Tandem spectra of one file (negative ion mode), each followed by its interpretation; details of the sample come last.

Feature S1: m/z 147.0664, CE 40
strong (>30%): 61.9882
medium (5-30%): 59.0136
Tentative composition C6H11O4-. Some main peaks are unassigned, so the spectrum may be mixed. The spectrum may be mixed. Eluted at 9 s.

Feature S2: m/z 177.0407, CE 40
strong (>30%): 59.0136 [C2H3O2- (loss of C4H6O4)]
medium (5-30%): 79.0903 100.0512
Tentative composition C6H9O6-. Estimated probability 0.83. The spectrum may be mixed. Eluted at 32 s.

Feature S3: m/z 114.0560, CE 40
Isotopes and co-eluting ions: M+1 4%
strong (>30%): 114.0560 [C5H8NO2- precursor]
weak (<5%): 66.0350 [C4H4N- (loss of CH4O2)] 106.9407
C5H8NO2-; most likely C5H9NO2 as [M-H]-. No structure assigned. A better scan would help confirm this. Estimated probability 0.80. Eluted at 48 s.

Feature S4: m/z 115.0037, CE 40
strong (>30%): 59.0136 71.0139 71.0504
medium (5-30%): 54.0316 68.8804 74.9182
Mass differences fit CO2 to 71.0139. Small ions: 71.0139 C3H3O2-, 59.0136 C2H3O2-. The spectrum may be mixed. Eluted at 54 s.

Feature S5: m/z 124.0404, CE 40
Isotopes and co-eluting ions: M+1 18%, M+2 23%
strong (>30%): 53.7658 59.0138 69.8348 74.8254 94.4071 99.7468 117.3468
Tentative composition C6H6NO2-. A better scan would help confirm this. Some main peaks are unassigned, so the spectrum may be mixed. Eluted at 66 s.

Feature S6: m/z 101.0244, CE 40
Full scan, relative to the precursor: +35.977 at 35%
strong (>30%): 57.0344 [C3H5O- (loss of CO2)] 59.0136 [C2H3O2- (loss of C2H2O)] 75.3787 91.8773 95.3042
C4H5O3-; most likely C4H6O3 as [M-H]-. No structure assigned. Estimated probability 0.90. Eluted at 66 s.
Chance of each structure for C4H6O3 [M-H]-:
- 3,3-dihydroxycyclobutan-1-one, O=C1CC(O)(O)C1 (20%)
- 4-hydroxy-4-methyloxetan-2-one, CC1(O)CC(=O)O1 (7%)
- 3-hydroxybut-3-enoic Acid, C=C(O)CC(=O)O (7%)
- Acetic anhydride, CC(=O)OC(C)=O (4%)
- none of these (62%)

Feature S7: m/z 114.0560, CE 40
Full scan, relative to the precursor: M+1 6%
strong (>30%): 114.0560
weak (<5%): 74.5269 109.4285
Ion formula C5H8NO2-; adduct and structure open. A better scan would help confirm this. Eluted at 71 s.

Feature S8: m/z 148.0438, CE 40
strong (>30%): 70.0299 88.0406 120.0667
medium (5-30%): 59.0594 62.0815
Ion formula C5H10NO2S-; adduct and structure open. Some main peaks are unassigned, so the spectrum may be mixed. The spectrum may be mixed. Eluted at 136 s.

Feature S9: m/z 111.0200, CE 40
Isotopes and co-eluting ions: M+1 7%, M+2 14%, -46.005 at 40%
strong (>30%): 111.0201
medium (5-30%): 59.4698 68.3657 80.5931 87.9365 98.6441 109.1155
Tentative composition C4H3N2O2-. A better scan would help confirm this. Eluted at 140 s.

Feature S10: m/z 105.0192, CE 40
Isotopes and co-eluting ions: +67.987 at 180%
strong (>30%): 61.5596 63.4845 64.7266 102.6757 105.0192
Ion formula C3H5O4-; adduct and structure open. A better scan would help confirm this. Eluted at 142 s.

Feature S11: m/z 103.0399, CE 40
strong (>30%): 57.0343 [C3H5O- (loss of CH2O2)] 59.0137 [C2H3O2- (loss of C2H4O)] 62.7218 94.4171 97.1122
Ion formula C4H7O3-; adduct and structure open. Estimated probability 1.00. Eluted at 158 s.

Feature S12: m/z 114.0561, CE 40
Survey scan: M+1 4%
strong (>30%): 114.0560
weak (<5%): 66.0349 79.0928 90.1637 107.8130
Ion formula C5H8NO2-; adduct and structure open. A better scan would help confirm this. Eluted at 174 s.

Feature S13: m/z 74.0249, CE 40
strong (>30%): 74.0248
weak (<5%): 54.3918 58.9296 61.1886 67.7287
Tentative composition C2H4NO2-. Possibly formed in the source. Eluted at 175 s.

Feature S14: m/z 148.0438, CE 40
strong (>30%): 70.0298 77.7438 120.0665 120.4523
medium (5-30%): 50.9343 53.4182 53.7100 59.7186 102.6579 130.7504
Tentative composition C5H10NO2S-. Some main peaks are unassigned, so the spectrum may be mixed. Eluted at 182 s.

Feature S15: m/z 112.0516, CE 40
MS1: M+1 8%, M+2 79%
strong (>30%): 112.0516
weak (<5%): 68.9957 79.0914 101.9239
Tentative composition C4H6N3O-. Eluted at 184 s.

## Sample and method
Organism or sample type: Homo sapiens
Mass spectrometer: Thermo Q Exactive Plus Orbitrap
Clinical group: glioblastoma
Material: tumor-infiltrating myeloid cells
Run details: chromatography: HILIC; Water''s Xbridge amide (100 x 3mm, 3.5 um); treatment: Tumor
Project: Title: Myeloid cell-derived creatine in the hypoxic niche promotes glioblastoma growth
